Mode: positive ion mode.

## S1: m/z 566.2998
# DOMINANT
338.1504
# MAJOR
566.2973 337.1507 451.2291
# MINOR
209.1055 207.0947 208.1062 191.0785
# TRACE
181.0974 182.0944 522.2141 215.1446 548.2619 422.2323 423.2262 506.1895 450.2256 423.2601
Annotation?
C26H41N6O8+; most likely C26H40N6O8 as [M+H]+. No structure assigned. What was isolated is the M+1 isotope of that ion. Observed at 721 s.

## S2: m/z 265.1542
# DOMINANT
120.0813 [C8H10N+ (loss of C6H11NO3)]
# MAJOR
103.0554 [C8H7+ (loss of C6H14N2O3)]
# MINOR
77.0392 [C6H5+ (loss of C8H16N2O3)]
# TRACE
91.0548 [C7H7+ (loss of C7H14N2O3)] 219.1461 93.0699 [C7H9+ (loss of C7H12N2O3)] 265.1556 [C14H21N2O3+ precursor] 247.1835 55.0591 72.0827 118.0636 177.1009 219.1070 78.0391 151.1227
Which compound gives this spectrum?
Tentatively Phenylalanylvaline, CC(C)C(NC(=O)C(N)Cc1ccccc1)C(=O)O or a related isomer (C14H20N2O3, [M+H]+). Likely class: Carboxylic acids and derivatives. Observed at 714 s.
Possible structures for C14H20N2O3 [M+H]+ (probability): Phenylalanylvaline, CC(C)C(NC(=O)C(N)Cc1ccccc1)C(=O)O 64%; not listed 36%

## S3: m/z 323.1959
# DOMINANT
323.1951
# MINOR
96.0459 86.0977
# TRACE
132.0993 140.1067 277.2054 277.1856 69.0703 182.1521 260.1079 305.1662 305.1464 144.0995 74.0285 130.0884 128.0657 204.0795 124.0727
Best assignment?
Small ions: 86.0977 C5H12N+, 69.0703 C5H9+. Formula: undetermined. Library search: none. Observed at 715 s.

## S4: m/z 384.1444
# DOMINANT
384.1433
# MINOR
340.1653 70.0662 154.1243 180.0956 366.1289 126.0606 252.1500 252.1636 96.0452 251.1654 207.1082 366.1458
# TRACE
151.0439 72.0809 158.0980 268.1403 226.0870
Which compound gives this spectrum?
Small ions: 96.0452 C5H6NO+, 72.0809 C4H10N+, 70.0662 C4H8N+. Formula: undetermined. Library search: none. Observed at 719 s.

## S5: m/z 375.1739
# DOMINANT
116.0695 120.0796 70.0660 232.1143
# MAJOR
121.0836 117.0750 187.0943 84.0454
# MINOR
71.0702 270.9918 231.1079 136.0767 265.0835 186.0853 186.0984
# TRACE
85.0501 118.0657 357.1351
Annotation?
Tentatively O=C1CCC(C(=O)NC(Cc2ccccc2)C(=O)N2CCCC2C(=O)O)N1 or a related isomer (C19H23N3O5, [M+H]+). What was isolated is the M+1 isotope of that ion. Observed at 723 s.

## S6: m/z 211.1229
# DOMINANT
195.0907 [C13H11N2+ (loss of CH4)]
# MAJOR
211.1224 [C14H15N2+ precursor]
# MINOR
196.0988 168.0704 70.0678
# TRACE
140.0446 167.0611 [C11H7N2+ (loss of C3H8)] 169.0726 91.0566 151.0804 138.1343 115.0560 98.0611 72.0463 153.0711 77.0419 155.0762 68.0495
What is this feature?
Ion formula probably C14H15N2+. The call may need more than this one scan. Observed at 722 s.

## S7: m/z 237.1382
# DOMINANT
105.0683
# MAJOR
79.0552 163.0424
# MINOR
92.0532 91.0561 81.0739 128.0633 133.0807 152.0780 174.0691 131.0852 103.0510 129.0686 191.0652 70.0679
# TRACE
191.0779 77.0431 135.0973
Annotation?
Ion formula probably C16H17N2+. Some main peaks are unassigned, so the spectrum may be mixed. Observed at 721 s.

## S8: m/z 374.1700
# DOMINANT
120.0812 [C8H10N+] 116.0710 [C5H10NO2+] 231.1134 [C13H15N2O2+ (loss of C6H9NO3)]
# MAJOR
70.0671
# MINOR
186.0904 [C12H12NO+ (loss of C7H12N2O4)] 84.0463
# TRACE
103.0548 [C8H7+] 263.1407 [C14H19N2O3+ (loss of C5H5NO2)] 215.1446 209.0938 259.1118 356.1645 77.0413 270.0027 259.0998 250.9772 146.0587 93.0675
What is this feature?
Tentatively O=C1CCC(C(=O)NC(Cc2ccccc2)C(=O)N2CCCC2C(=O)O)N1 or a related isomer (C19H23N3O5, [M+H]+). Observed at 719 s.
Possible structures (probability): O=C1CCC(C(=O)NC(Cc2ccccc2)C(=O)N2CCCC2C(=O)O)N1 as [M+H]+ 60%; Glu-Phe-Pro, NC(CCC(=O)O)C(=O)NC(Cc1ccccc1)C(=O)N1CCCC1C(=O)O as [M+H-H2O]+ 8%; not listed 32%

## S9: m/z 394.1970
# DOMINANT
201.1229 [C9H17N2O3+ (loss of C10H11NO3)]
# MAJOR
394.1928
# MINOR
156.1033 [C8H14NO2+] 86.0983 120.0787 141.1027 [C7H13N2O+] 376.1845 [C19H26N3O5+ (loss of H2O)]
# TRACE
229.1208 166.0807 376.1029 376.1335 376.2083 85.0390 [C3H5N2O+] 88.0407 96.0793 183.1100 263.0928 [C14H15O5+ (loss of C5H13N3O)] 376.2507
Best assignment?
Tentatively Asp-Leu-Phe, CC(C)CC(NC(=O)C(N)CC(=O)O)C(=O)NC(Cc1ccccc1)C(=O)O or a related isomer (C19H27N3O6, [M+H]+). Observed at 723 s.
Possible structures for C19H27N3O6 [M+H]+ (probability): Asp-Ile-Phe, CCC(C)C(NC(=O)C(N)CC(=O)O)C(=O)NC(Cc1ccccc1)C(=O)O 30%; Asp-Leu-Phe, CC(C)CC(NC(=O)C(N)CC(=O)O)C(=O)NC(Cc1ccccc1)C(=O)O 9%; not listed 61%

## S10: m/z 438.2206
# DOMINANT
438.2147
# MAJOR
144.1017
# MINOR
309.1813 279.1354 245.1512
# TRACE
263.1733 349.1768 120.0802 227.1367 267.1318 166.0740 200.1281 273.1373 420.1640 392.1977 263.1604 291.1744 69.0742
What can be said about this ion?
Neutral losses: C5H7NO3 to 309.1813. Formula: undetermined. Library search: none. Observed at 723 s.

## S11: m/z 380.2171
# DOMINANT
221.1276 [C12H17N2O2+ (loss of C7H13NO3)]
# MAJOR
120.0804 [C8H10N+]
# MINOR
158.0970 [C11H12N+] 176.1070 [C11H14NO+] 249.1228 [C13H17N2O3+ (loss of C6H13NO2)] 279.1681 177.1016 [C10H13N2O+] 336.1485 119.0752
# TRACE
362.1985 74.0628 101.0697 [C4H9N2O+] 203.1228 117.0659 [C4H9N2O2+] 152.0272 132.0743 128.0576 86.0968
Best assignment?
Tentatively Thr-Phe-Leu, CC(C)CC(NC(=O)C(Cc1ccccc1)NC(=O)C(N)C(C)O)C(=O)O or a related isomer (C19H29N3O5, [M+H]+). Observed at 720 s.
Possible structures for C19H29N3O5 [M+H]+ (probability): Thr-Phe-Leu, CC(C)CC(NC(=O)C(Cc1ccccc1)NC(=O)C(N)C(C)O)C(=O)O 22%; Thr-Phe-Ile, CCC(C)C(NC(=O)C(Cc1ccccc1)NC(=O)C(N)C(C)O)C(=O)O 9%; not listed 69%

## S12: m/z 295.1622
# DOMINANT
295.1647 [C13H24N2NaO4+ precursor]
# MAJOR
182.0781 [C7H13NNaO3+ (loss of C6H11NO)] 196.0956
# MINOR
154.0835 [C6H13NNaO2+ (loss of C7H11NO2)] 159.9621
# TRACE
136.0718 179.1262 152.1079 [C9H14NO+ (loss of C4H10NNaO3)] 249.1207 [C11H18N2NaO3+ (loss of C2H6O)] 193.1063 140.0615 196.1155 106.0726 149.0199 [C6H6NaO3+ (loss of C7H18N2O)] 141.0478 139.0537 [C11H7+ (loss of C2H17N2NaO4)] 110.0681 91.0628
Best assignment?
Ion formula probably C13H24N2NaO4+. Observed at 715 s.
Possible structures for C13H24N2O4 [M+Na]+ (probability): CC(=O)NC(C(=O)NC(CC(C)C)C(=O)O)C(C)C 6%; CC(C)CC(NC(=O)C(CC(C)C)NC=O)C(=O)O (in silico) 4%; not listed 90%

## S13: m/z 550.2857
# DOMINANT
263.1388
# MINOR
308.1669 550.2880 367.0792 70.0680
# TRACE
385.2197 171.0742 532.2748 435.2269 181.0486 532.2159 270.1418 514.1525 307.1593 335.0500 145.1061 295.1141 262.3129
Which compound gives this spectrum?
Formula: undetermined. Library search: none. Observed at 717 s.

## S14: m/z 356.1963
# DOMINANT
356.1959 [C20H26N3O3+ precursor]
# MAJOR
310.1916 [C19H24N3O+ (loss of CH2O2)]
# MINOR
164.1301 163.1224 [C10H15N2+ (loss of C10H11NO3)]
# TRACE
191.1152 149.1089 151.1205 209.1250 135.0872 70.0658 [C4H8N+] 199.1757 253.1574 208.1448 150.1148 162.0975 123.0919 192.0916 110.0687
Best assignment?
Ion formula probably C20H26N3O3+. Observed at 724 s.

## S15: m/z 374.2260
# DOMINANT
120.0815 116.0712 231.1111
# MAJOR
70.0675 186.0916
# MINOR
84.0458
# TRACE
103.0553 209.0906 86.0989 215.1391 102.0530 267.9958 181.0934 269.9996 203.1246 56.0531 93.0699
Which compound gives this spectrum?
Small ions: 120.0815 C8H10N+, 116.0712 C5H10NO2+, 103.0553 C8H7+. Formula: undetermined. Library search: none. Observed at 718 s.

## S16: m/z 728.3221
# DOMINANT
360.1880
# MAJOR
263.1381 [C14H19N2O3+]
# MINOR
369.1374 710.3149 [C34H44N7O10+ (loss of H2O)] 337.1516
# TRACE
466.1762 466.2044 70.0662 [C4H8N+] 241.0803 355.1604 448.1786 692.3238 484.2323 682.3165 678.2722 366.2018 342.1758 213.1125
Annotation?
C34H46N7O11+; most likely C34H45N7O11 as [M+H]+. No structure assigned. Observed at 716 s.

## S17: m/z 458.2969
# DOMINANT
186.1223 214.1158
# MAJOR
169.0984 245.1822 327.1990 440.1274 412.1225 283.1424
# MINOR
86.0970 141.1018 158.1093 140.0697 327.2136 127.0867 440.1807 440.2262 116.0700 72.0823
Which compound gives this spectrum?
Small ions: 116.0700 C5H10NO2+, 86.0970 C5H12N+. Formula: undetermined. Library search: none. Observed at 714 s.

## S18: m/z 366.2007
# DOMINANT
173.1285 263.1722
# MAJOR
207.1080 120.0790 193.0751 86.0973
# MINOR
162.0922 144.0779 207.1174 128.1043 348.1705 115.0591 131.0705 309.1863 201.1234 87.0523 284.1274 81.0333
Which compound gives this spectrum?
Small ions: 86.0973 C5H12N+. Formula: undetermined. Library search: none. Observed at 718 s.

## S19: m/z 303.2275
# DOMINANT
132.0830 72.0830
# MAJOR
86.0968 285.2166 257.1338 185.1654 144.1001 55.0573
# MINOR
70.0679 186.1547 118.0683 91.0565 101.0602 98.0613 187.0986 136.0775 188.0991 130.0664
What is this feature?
Neutral losses: H2O to 285.2166. Small ions: 98.0613 C5H8NO+, 86.0968 C5H12N+. Formula: undetermined. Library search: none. Observed at 718 s.

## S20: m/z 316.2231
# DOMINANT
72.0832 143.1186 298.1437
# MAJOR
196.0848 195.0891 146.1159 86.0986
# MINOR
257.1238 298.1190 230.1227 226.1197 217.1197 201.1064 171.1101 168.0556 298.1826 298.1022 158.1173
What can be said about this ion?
Small ions: 143.1186 C7H15N2O+. Formula: undetermined. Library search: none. Observed at 713 s.

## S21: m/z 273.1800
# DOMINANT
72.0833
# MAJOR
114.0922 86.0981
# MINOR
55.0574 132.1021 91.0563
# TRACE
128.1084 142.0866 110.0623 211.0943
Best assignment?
Ion formula C13H25N2O4+; adduct and structure open. This scan alone may not settle the call. Some main peaks are unassigned, so the spectrum may be mixed. Observed at 717 s.

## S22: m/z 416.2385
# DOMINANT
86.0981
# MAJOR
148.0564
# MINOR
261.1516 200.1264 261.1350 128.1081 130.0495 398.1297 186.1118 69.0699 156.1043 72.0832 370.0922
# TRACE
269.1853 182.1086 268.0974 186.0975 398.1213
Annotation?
Small ions: 128.1081 C7H14NO+, 69.0699 C5H9+. Formula: undetermined. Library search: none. Observed at 723 s.

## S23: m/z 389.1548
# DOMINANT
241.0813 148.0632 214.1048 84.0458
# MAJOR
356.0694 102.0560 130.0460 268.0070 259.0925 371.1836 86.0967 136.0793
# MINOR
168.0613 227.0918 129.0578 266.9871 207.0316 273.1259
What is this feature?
Small ions: 102.0560 C4H8NO2+, 86.0967 C5H12N+. Formula: undetermined. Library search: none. Observed at 718 s.

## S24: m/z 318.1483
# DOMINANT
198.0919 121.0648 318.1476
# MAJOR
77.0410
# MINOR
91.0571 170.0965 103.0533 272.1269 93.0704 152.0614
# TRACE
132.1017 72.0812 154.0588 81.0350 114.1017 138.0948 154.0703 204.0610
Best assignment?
Small ions: 170.0965 C12H12N+, 114.1017 C5H12N3+, 93.0704 C7H9+, 72.0812 C4H10N+. Ranked ion formulas (unconfirmed): C18H21FNO3+, score 0.32. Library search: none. Observed at 719 s.

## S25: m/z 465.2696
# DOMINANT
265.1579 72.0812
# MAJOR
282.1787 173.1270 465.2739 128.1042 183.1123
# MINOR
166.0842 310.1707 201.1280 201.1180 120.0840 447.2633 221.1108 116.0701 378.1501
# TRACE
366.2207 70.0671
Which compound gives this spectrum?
C23H37N4O6+; most likely C23H36N4O6 as [M+H]+. No structure assigned. Observed at 720 s.

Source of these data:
Source given for the study: vinegar
MS platform: Agilent 5977B,  TripleTOF5600
Material: commercial vinegar
Data set: Comprehensive Metabolomic Comparison of Five Cereal Vinegars Using Non-Targeted and Chemical Isotope Labeling LC-MS Analysis
